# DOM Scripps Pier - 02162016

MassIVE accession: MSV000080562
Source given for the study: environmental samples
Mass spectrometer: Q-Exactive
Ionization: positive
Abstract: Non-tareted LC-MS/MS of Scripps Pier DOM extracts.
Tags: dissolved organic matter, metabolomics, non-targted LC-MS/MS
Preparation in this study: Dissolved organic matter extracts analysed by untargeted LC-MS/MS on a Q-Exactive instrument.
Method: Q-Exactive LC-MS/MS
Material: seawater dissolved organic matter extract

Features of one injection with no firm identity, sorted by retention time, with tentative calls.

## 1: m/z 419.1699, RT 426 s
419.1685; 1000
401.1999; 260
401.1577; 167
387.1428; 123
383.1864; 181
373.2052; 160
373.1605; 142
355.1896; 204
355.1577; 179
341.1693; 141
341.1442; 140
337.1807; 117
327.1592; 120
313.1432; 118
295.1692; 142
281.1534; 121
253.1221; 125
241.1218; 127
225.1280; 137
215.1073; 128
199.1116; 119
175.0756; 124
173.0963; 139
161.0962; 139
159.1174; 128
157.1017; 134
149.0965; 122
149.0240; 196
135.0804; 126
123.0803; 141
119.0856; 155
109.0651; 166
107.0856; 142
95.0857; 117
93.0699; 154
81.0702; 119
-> Ion formula C22H27O8+; adduct and structure open. A better scan would help confirm this. (p = 0.94)

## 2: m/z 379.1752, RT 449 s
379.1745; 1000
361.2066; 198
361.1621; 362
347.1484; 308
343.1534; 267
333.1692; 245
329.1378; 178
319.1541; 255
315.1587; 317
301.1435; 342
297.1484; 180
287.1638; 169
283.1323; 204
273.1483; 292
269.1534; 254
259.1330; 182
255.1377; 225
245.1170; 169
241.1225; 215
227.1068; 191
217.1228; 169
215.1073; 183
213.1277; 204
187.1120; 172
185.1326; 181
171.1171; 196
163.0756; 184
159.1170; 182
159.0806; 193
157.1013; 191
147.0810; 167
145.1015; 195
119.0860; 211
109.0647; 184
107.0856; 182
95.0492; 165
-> Ion C20H27O7+, likely [M+H]+ of C20H26O7; structure open. (p = 0.90)

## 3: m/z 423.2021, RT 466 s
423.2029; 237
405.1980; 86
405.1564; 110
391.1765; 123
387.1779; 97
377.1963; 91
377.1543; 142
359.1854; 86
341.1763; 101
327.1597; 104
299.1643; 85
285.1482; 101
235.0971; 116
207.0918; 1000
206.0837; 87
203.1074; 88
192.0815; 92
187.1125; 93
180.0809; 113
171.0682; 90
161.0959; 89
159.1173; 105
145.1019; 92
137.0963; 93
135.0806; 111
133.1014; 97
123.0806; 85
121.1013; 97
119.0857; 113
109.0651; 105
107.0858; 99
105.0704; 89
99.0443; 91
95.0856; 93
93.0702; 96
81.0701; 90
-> Ion formula probably C22H31O8+.

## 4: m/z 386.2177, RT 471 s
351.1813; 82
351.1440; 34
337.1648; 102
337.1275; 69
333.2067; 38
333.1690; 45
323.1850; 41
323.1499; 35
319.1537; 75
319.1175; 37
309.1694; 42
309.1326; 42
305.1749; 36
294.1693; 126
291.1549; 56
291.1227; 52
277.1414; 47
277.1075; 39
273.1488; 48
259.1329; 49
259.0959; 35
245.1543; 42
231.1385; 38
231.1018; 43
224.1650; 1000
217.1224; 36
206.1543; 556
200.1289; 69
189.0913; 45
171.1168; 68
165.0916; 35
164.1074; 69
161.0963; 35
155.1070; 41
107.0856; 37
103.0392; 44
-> Ion C19H32NO7+, likely [M+H]+ of C19H31NO7; structure open. (p = 0.89)

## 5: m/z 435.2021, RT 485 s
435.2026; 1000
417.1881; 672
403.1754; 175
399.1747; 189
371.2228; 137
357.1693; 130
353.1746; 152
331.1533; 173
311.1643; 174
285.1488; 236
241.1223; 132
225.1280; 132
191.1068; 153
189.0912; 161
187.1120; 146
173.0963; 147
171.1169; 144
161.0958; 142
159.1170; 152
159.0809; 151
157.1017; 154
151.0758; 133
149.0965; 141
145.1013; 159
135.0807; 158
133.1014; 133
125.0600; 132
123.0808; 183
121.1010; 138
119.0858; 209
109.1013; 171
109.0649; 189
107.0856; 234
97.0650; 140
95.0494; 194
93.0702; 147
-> Ion C23H31O8+, likely [M+H]+ of C23H30O8; structure open. (p = 0.81)

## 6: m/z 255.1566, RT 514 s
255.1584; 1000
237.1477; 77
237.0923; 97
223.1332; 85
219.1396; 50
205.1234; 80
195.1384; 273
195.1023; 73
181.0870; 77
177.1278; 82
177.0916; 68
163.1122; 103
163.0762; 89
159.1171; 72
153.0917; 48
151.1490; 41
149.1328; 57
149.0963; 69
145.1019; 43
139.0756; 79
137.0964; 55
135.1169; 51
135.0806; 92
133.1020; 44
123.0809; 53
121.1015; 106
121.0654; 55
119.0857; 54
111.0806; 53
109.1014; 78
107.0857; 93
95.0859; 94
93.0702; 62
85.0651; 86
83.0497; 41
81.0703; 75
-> Ion formula probably C12H24NaO4+. (p = 0.54)

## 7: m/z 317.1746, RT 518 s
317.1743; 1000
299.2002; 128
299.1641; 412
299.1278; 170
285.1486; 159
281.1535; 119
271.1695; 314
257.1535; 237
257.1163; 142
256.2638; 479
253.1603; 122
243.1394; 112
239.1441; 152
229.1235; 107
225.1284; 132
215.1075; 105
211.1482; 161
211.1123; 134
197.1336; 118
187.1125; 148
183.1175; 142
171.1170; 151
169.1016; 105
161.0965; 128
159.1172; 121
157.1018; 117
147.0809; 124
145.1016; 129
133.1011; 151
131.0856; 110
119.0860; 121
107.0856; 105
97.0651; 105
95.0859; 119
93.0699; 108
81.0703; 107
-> Ion C19H25O4+, likely [M+H]+ of C19H24O4; structure open. (p = 0.73)

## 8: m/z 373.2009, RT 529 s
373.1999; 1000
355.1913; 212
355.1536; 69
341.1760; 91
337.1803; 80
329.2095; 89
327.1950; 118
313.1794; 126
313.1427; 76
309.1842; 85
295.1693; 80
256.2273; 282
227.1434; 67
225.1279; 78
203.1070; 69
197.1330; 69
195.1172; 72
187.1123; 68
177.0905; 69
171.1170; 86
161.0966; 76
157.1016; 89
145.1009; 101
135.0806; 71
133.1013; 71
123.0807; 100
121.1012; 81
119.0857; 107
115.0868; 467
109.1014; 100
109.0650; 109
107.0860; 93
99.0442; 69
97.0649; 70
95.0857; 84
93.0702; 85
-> Ion formula probably C22H29O5+. (p = 0.84)

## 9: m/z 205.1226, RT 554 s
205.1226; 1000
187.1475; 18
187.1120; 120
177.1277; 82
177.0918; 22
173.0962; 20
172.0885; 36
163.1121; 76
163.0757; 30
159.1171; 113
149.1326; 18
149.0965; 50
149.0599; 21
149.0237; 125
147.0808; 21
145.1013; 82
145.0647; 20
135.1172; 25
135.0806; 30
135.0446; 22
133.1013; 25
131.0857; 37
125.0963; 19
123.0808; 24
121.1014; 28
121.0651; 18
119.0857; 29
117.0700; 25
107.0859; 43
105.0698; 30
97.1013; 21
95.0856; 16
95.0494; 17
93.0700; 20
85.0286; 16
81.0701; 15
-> Ion formula C13H17O2+; adduct and structure open. (p = 1.00)

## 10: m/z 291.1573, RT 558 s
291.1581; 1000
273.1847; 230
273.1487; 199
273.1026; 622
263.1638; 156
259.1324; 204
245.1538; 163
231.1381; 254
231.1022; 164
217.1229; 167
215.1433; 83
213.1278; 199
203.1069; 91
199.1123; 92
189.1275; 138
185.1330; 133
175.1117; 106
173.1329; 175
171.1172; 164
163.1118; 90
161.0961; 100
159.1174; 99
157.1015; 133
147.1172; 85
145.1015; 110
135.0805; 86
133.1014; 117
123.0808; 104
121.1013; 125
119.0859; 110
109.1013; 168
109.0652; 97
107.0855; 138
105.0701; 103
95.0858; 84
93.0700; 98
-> Ion formula probably C15H24NaO4+. Another ion of the same compound would help confirm this. (p = 0.86)

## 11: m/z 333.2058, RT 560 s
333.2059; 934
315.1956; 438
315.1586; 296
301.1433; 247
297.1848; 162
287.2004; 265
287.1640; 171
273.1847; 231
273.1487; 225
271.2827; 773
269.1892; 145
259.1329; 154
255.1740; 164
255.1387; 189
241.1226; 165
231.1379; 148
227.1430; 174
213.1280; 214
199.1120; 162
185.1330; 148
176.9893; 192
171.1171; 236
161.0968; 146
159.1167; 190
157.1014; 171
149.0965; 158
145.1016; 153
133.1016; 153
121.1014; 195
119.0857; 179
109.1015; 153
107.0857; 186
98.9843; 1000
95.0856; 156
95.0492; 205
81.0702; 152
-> Ion formula C20H29O4+; adduct and structure open. (p = 1.00)

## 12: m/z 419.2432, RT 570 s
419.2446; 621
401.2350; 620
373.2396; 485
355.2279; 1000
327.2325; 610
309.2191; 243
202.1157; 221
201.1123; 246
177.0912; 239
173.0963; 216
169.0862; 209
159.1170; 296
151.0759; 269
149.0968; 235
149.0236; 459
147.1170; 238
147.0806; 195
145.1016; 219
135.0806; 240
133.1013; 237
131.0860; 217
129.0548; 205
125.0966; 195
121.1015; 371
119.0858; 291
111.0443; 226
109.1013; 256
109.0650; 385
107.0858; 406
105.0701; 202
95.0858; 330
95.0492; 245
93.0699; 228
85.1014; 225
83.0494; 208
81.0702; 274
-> Ion C24H35O6+, likely [M+H]+ of C24H34O6; structure open. (p = 0.83).
Ranked candidates for C24H34O6 [M+H]+: CC(C)C1=CC23CCC4C(C)(C(=O)O)CCCC4(C)C2CC1C(C(=O)O)C3C(=O)O, p=0.41; CC(C)C1=CC23CCC4C(C)(C(=O)O)CCCC4(C)C2CC1C(OC=O)C3C(=O)O, p=0.12; CC(C)C1=CC23CCC4C(C)(C(=O)O)CCCC4(C)C2CC1C(OC=O)C3OC=O, p=0.05; Skeletocutin E, CC1=C(CCCCCCCCCCCCCCC2=C(C)C(=O)OC2=O)C(=O)OC1=O, p=0.04; something else, p=0.38

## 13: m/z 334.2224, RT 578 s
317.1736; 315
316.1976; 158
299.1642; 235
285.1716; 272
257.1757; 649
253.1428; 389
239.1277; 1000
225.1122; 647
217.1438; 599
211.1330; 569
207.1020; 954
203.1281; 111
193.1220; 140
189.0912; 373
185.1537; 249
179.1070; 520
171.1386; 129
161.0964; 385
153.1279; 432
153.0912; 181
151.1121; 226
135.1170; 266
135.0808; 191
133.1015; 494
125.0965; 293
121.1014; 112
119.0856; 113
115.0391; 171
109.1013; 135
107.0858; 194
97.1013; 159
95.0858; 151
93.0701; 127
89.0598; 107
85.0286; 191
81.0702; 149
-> Ion formula probably C16H32NO6+. A better scan would help confirm this. (p = 0.68)

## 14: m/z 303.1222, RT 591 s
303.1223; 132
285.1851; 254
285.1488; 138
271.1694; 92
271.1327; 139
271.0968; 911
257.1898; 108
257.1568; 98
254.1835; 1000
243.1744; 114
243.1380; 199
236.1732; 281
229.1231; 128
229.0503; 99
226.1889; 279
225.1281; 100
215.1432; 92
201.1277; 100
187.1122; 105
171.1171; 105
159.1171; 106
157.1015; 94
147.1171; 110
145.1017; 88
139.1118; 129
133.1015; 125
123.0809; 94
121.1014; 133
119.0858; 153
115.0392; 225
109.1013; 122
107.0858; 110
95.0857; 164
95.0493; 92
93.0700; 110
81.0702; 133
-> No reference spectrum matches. No formula scored well. Mass differences fit CH4O to 271.0968, C2H2O3 to 229.1231. By mass alone: 139.1118 C9H15O+, 133.1015 C10H13+, 121.1014 C9H13+, 119.0858 C9H11+, 115.0392 C5H7O3+, 109.1013 C8H13+, 95.0857 C7H11+, 81.0702 C6H9+.

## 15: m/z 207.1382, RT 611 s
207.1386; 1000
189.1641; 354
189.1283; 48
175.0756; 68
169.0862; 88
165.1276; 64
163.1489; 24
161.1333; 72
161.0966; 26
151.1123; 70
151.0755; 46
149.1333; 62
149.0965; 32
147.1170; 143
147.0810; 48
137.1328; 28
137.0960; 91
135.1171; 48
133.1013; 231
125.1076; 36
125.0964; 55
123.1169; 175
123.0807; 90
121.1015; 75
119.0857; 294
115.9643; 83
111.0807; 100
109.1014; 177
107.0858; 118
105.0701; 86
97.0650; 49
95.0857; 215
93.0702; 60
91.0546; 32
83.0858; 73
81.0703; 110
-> Ion formula C13H19O2+; adduct and structure open. (p = 1.00)

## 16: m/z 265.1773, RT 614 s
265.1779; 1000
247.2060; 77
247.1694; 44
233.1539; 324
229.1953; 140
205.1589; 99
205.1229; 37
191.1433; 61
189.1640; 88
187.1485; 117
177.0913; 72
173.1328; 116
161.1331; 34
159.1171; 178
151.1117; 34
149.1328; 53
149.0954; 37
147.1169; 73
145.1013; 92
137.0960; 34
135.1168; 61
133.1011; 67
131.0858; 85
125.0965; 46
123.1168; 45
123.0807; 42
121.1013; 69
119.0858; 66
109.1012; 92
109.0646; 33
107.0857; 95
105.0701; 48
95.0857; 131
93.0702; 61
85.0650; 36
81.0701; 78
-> Ion C14H26NaO3+, likely [M+Na]+ of C14H26O3; structure open. Another ion of the same compound would help confirm this. (p = 0.92)
